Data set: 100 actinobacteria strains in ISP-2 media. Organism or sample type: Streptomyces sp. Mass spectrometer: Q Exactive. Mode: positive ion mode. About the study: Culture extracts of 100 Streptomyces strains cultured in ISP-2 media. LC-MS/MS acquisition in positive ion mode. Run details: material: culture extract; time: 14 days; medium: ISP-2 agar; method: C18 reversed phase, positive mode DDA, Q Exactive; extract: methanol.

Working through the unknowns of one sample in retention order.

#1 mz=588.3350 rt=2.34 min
# LARGE (25-100%)
570.3246 [C25H44N7O8+], 440.2138 [C19H30N5O7+], 346.1610 [C14H24N3O7+], 339.1668, 338.1821, 328.1505 [C14H22N3O6+], 257.1245, 240.0979, 239.1139 [C10H15N4O3+], 233.1496, 227.1027, 201.1234 [C9H17N2O3+], 199.1077 [C9H15N2O3+]
# MEDIUM (5-25%)
311.1713
Tentative composition C25H46N7O9+. Confidence 0.71.

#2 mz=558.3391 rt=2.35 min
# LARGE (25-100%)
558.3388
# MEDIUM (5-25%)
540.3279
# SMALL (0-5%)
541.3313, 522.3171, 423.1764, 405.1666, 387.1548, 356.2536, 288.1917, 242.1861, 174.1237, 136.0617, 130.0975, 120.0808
Losses from the precursor: H2O to 540.3279, 2 H2O to 522.3171. By mass alone: 120.0808 C8H10N+.

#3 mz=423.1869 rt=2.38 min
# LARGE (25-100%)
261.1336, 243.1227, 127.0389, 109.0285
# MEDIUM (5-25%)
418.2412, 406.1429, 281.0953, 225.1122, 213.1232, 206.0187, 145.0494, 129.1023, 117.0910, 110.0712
Losses from the precursor: C6H10O5 to 261.1336, C6H12O6 to 243.1227. By mass alone: 129.1023 C6H13N2O+, 110.0712 C5H8N3+, 109.0285 C6H5O2+. Candidate ion formulas, none certain: C19H27N4O7+ (score 0.15, explains 81%).

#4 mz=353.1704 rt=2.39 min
# LARGE (25-100%)
309.1445 [C15H21N2O5+], 291.1339 [C15H19N2O4+], 276.1231 [C15H18NO4+], 258.1125 [C15H16NO3+], 248.1282 [C14H18NO3+], 178.1227 [C11H16NO+], 175.0867 [C10H11N2O+], 160.1122 [C11H14N+], 158.0449 [C6H8NO4+], 130.0499 [C5H8NO3+]
# MEDIUM (5-25%)
335.1238, 294.1335 [C15H20NO5+], 230.1176 [C14H16NO2+], 222.1125 [C12H16NO3+]
Tentative composition C17H25N2O6+. Confidence 0.88.

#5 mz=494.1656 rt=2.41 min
# LARGE (25-100%)
285.0758 [C16H13O5+], 177.0546 [C10H9O3+], 175.0390 [C10H7O3+]
# MEDIUM (5-25%)
286.0791, 243.0652 [C14H11O4+], 215.0703 [C13H11O3+], 178.0579, 147.0441 [C9H7O2+], 111.0441 [C6H7O2+]
Tentative composition C23H28NO11+. Confidence 0.51.

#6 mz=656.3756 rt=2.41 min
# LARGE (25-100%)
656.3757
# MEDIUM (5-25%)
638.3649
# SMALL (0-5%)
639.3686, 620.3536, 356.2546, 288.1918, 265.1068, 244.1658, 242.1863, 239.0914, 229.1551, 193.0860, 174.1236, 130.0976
Losses from the precursor: H2O to 638.3649, 2 H2O to 620.3536. Candidate ion formulas, none certain: C32H54N3O11+ (score 0.55, explains 91%). The first would be C32H53N3O11 as [M+H]+. Assuming C32H54N3O11+: fragment formulas: 638.3649 C32H52N3O10+, 620.3536 C32H50N3O9+, 356.2546 C18H34N3O4+, 288.1918 C13H26N3O4+, 265.1068 C14H17O5+, 244.1658 C11H22N3O3+, 242.1863 C12H24N3O2+, 239.0914 C12H15O5+, 229.1551 C11H21N2O3+, 193.0860 C11H13O3+, 174.1236 C7H16N3O2+, 130.0976 C5H12N3O+.

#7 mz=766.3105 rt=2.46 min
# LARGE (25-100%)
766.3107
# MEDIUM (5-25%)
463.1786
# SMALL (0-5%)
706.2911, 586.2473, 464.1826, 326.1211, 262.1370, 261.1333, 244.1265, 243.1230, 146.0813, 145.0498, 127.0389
Losses from the precursor: C2H4O2 to 706.2911, C6H12O6 to 586.2473. By mass alone: 146.0813 C6H12NO3+.

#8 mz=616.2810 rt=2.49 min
# LARGE (25-100%)
261.1334 [C12H21O6+], 243.1228 [C12H19O5+]
# MEDIUM (5-25%)
262.1367, 225.1123 [C12H17O4+], 145.0496 [C6H9O4+], 127.0390 [C6H7O3+], 123.0441 [C7H7O2+], 109.0285 [C6H5O2+]
# SMALL (0-5%)
141.0547 [C7H9O3+]
Tentative composition C25H46NO16+. Confidence 0.51.

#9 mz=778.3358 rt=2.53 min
# LARGE (25-100%)
261.1334 [C12H21O6+], 243.1228 [C12H19O5+]
# MEDIUM (5-25%)
262.1369, 225.1124 [C12H17O4+], 145.0496 [C6H9O4+], 127.0390 [C6H7O3+], 123.0441 [C7H7O2+], 109.0285 [C6H5O2+]
Tentative composition C31H56NO21+. Confidence 0.68.

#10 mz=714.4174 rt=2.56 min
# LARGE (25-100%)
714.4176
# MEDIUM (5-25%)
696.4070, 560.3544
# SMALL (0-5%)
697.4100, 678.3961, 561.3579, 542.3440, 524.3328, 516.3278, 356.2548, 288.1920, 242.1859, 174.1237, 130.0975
Losses from the precursor: H2O to 696.4070, 2 H2O to 678.3961. Candidate ion formulas, none certain: C35H60N3O12+ (score 0.47, explains 91%).

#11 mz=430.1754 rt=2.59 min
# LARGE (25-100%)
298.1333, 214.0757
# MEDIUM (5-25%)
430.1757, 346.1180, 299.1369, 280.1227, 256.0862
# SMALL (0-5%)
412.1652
Losses from the precursor: C5H8O4 to 298.1333.

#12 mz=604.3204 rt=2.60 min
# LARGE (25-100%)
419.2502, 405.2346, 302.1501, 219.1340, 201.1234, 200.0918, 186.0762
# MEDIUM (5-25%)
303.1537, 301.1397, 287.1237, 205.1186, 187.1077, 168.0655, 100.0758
By mass alone: 100.0758 C5H10NO+.

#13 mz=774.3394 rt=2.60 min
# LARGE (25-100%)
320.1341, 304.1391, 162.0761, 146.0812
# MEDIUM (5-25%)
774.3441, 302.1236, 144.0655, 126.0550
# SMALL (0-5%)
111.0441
By mass alone: 146.0812 C6H12NO3+, 144.0655 C6H10NO3+, 126.0550 C6H8NO2+.

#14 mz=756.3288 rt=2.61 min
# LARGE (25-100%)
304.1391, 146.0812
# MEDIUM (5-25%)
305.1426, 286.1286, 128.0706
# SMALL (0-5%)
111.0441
Candidate ion formulas, none certain: C32H54NO19+ (score 0.90, explains 95%). Assuming C32H54NO19+: fragments: 304.1391 C13H22NO7+, 286.1286 C13H20NO6+, 111.0441 C6H7O2+.

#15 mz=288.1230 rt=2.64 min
# LARGE (25-100%)
288.1227 [precursor], 246.1317, 246.1122 [C14H16NO3+], 226.1227 [C15H16NO+], 195.0765, 128.1071
# MEDIUM (5-25%)
270.1123 [C16H16NO3+], 245.1286, 244.1659, 228.1019 [C14H14NO2+], 200.1069 [C13H14NO+], 198.1276 [C14H16N+], 156.0810 [C11H10N+], 125.0710
C16H18NO4+; most likely C16H17NO4 as [M+H]+. No structure assigned. Confidence 0.85.

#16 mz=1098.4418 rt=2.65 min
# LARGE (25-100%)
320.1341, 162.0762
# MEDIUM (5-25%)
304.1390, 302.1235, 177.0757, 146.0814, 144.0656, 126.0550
By mass alone: 146.0814 C6H12NO3+, 144.0656 C6H10NO3+, 126.0550 C6H8NO2+.

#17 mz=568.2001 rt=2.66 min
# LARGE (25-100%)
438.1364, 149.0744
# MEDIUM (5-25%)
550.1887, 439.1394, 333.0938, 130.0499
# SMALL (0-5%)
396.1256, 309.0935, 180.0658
Losses from the precursor: H2O to 550.1887. By mass alone: 130.0499 C5H8NO3+.

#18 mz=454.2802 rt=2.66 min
# LARGE (25-100%)
220.1333 [C13H18NO2+], 206.1176 [C12H16NO2+], 188.1070 [C12H14NO+], 176.1070 [C11H14NO+], 167.1067 [C10H15O2+], 107.0856 [C8H11+]
# MEDIUM (5-25%)
372.2172 [C22H30NO4+], 354.2064 [C22H28NO3+], 221.1367, 216.1385 [C14H18NO+], 214.1226 [C14H16NO+], 208.1332 [C12H18NO2+], 162.0914 [C10H12NO+], 149.0961 [C10H13O+]
C24H40NO7+; most likely C24H39NO7 as [M+H]+. No structure assigned. Confidence 0.84.

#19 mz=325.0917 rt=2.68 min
# LARGE (25-100%)
209.0809 [C11H13O4+], 177.0547 [C10H9O3+], 167.0703 [C9H11O3+], 135.0441 [C8H7O2+]
# MEDIUM (5-25%)
262.1075, 243.0652 [C14H11O4+], 219.0652 [C12H11O4+], 210.0843, 195.0652 [C10H11O4+], 191.0703 [C11H11O3+], 187.0390 [C11H7O3+], 163.0390 [C9H7O3+], 141.0182 [C6H5O4+], 117.0182 [C4H5O4+]
C15H17O8+; most likely C15H16O8 as [M+H]+. No structure assigned. Confidence 0.86.

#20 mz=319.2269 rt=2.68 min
# LARGE (25-100%)
319.2264 [precursor], 301.2161 [C20H29O2+], 283.2056 [C20H27O+], 271.2054 [C19H27O+], 231.1104, 225.1640 [C17H21+], 206.1008, 205.0972, 199.1480 [C15H19+], 189.0740, 188.0706
# MEDIUM (5-25%)
265.1952 [C20H25+], 243.1743 [C17H23O+], 145.1012 [C11H13+]
Composition C20H31O3+; not identified further. Confidence 0.96.

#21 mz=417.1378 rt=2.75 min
# LARGE (25-100%)
400.1117 [C17H19N3NaO7+]
# MEDIUM (5-25%)
401.1150, 374.1326 [C16H21N3NaO6+], 233.1495, 157.1337 [C8H17N2O+]
# SMALL (0-5%)
185.1284 [C9H17N2O2+], 155.0815 [C7H11N2O2+]
C17H22N4NaO7+; most likely C17H22N4O7 as [M+Na]+. No structure assigned. Another ion of the same compound would help confirm this. Confidence 0.87.

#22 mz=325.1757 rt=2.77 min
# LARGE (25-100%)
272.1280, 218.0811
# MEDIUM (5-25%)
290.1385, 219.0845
C16H25N2O5+; most likely C16H21NO5 as [M+NH4]+. No structure assigned. Some main peaks are unassigned, so the spectrum may be mixed.

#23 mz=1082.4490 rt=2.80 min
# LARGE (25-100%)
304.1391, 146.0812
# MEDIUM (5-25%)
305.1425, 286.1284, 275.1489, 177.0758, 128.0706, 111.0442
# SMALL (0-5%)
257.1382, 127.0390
By mass alone: 146.0812 C6H12NO3+, 128.0706 C6H10NO2+, 111.0442 C6H7O2+.

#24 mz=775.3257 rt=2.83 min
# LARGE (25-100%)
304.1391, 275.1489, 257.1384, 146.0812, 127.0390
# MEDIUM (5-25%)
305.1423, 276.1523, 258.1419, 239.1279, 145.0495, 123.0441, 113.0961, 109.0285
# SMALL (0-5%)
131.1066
By mass alone: 146.0812 C6H12NO3+, 127.0390 C6H7O3+, 123.0441 C7H7O2+, 113.0961 C7H13O+, 109.0285 C6H5O2+.

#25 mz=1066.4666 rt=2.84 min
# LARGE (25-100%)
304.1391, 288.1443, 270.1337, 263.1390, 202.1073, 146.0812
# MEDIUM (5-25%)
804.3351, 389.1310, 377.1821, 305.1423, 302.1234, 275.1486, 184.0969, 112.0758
By mass alone: 146.0812 C6H12NO3+, 112.0758 C6H10NO+.

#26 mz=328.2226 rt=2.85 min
# LARGE (25-100%)
185.1649 [C10H21N2O+], 116.0707 [C5H10NO2+]
# MEDIUM (5-25%)
213.1598 [C11H21N2O2+]
[M+H]+ of C16H29N3O4; a weak lead is Ile-Val-Pro, CCC(C)C(N)C(=O)NC(C(=O)N1CCCC1C(=O)O)C(C)C or something close to it. Class: Carboxylic acids and derivatives. Confidence 0.52.
Structure candidates for C16H29N3O4 [M+H]+, most likely first: Val-Leu-Pro, CC(C)CC(NC(=O)C(N)C(C)C)C(=O)N1CCCC1C(=O)O, p=0.29; Val-Ile-Pro, CCC(C)C(NC(=O)C(N)C(C)C)C(=O)N1CCCC1C(=O)O, p=0.14; Ile-Val-Pro, CCC(C)C(N)C(=O)NC(C(=O)N1CCCC1C(=O)O)C(C)C, p=0.06; Leu-Val-Pro, CC(C)CC(N)C(=O)NC(C(=O)N1CCCC1C(=O)O)C(C)C, p=0.05; none of these, p=0.46

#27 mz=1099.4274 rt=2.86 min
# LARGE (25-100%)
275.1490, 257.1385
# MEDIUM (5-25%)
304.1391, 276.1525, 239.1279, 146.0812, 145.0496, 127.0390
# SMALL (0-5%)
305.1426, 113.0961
By mass alone: 146.0812 C6H12NO3+, 127.0390 C6H7O3+.

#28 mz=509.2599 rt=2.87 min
# LARGE (25-100%)
279.0977 [C13H15N2O5+], 251.1028 [C12H15N2O4+], 231.1705 [C11H23N2O3+]
# MEDIUM (5-25%)
351.1992, 350.1964 [C19H28NO5+], 280.1012, 252.1065
Tentative composition C24H37N4O8+. Confidence 0.81.

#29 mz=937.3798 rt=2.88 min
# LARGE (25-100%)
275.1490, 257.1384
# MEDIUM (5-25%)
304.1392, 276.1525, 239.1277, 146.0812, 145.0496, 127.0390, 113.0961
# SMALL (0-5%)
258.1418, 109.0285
By mass alone: 146.0812 C6H12NO3+, 127.0390 C6H7O3+, 113.0961 C7H13O+.
